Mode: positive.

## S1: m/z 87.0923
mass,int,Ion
53.039,35,
58.066,33,
70.066,999,C4H8N+ loss of NH3
87.092,213,C4H11N2+ precursor
What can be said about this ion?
Ion C4H11N2+, likely [M+H]+ of C4H10N2; structure open. Estimated probability 0.87. RT = 11.1 min CE 35.

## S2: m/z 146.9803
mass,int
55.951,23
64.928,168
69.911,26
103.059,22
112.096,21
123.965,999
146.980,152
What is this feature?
Likely inorganic or metal-containing ion. Estimated probability 0.65. RT = 11.1 min CE 35.

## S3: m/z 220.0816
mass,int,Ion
56.050,207,C3H6N+
74.024,85,C2H4NO2+
74.061,403,C3H8NO+
85.029,81,C4H5O2+
101.024,165,C4H5O3+
102.055,999,C4H8NO2+
110.060,63,C6H8NO+
120.066,261,C4H10NO3+
156.048,199,
161.096,553,
178.963,69,
196.974,185,
203.107,52,
220.082,203,C8H14NO6+ precursor
What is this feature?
[M+H]+ of C8H13NO6; best candidate, uncertain: O-succinyl-homoserine, NC(CCOC(=O)CCC(=O)O)C(=O)O. Estimated probability 0.53. The spectrum may be mixed. RT = 11.1 min CE 35.
Ranked candidates for C8H13NO6 [M+H]+: O-succinyl-homoserine, NC(CCOC(=O)CCC(=O)O)C(=O)O: 0.53; NC(CCO)C(=O)OC(=O)CCC(=O)O (in silico): 0.03; NC(CCOCCC(=O)C(=O)O)C(=O)O (in silico): 0.03; other: 0.41

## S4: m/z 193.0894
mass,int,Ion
57.034,118,C3H5O+
59.050,20,
61.029,65,C2H5O2+
71.013,28,
71.050,173,C4H7O+
97.089,10,
99.045,37,
103.039,152,C4H7O3+ loss of C4H10S
113.060,69,C6H9O2+ loss of C2H8OS
117.055,22,
131.070,999,C6H11O3+ loss of C2H6S
165.139,26,
166.156,10,
193.089,43,C8H17O3S+ precursor
Identity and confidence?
Ion C8H17O3S+, likely [M]+ of C8H17O3S; structure open. Estimated probability 0.87. RT = 11.1 min CE 35.
Ranked candidates for C8H17O3S [M]+: COC(=O)CC(O)CC[S+](C)C (in silico): 0.19; other: 0.81

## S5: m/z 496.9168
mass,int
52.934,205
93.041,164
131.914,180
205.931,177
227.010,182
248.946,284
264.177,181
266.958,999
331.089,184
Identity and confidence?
Likely inorganic or metal-containing ion. Estimated probability 0.65. RT = 11.2 min CE 35.

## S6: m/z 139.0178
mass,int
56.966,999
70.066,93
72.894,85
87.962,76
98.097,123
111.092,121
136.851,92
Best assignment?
Likely inorganic or metal-containing ion. Estimated probability 0.80. RT = 11.2 min CE 35.

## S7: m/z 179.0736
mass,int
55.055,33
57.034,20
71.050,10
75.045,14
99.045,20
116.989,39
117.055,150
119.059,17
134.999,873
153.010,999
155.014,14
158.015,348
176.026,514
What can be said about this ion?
The ion is C7H15O3S+. A better scan would help confirm this. Some main peaks are unassigned, so the spectrum may be mixed. RT = 11.2 min CE 35.

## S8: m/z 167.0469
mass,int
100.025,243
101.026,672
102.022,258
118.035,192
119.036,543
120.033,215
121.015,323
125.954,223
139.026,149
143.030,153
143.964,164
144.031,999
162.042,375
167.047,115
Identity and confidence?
Unknown. The spectrum may be mixed. RT = 11.2 min CE 35.

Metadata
Mass spectrometer: Q Exactive
Study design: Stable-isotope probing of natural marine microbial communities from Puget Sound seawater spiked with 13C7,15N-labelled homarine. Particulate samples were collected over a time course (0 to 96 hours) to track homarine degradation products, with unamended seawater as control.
Method: HILIC positive mode DDA
Run type: standard
Material: standard mix of compounds in water
This injection: sample source: Standards; chromatography: HILIC; SeQuant ZIC- pHILIC (150 x 2.1mm,5um)
Project: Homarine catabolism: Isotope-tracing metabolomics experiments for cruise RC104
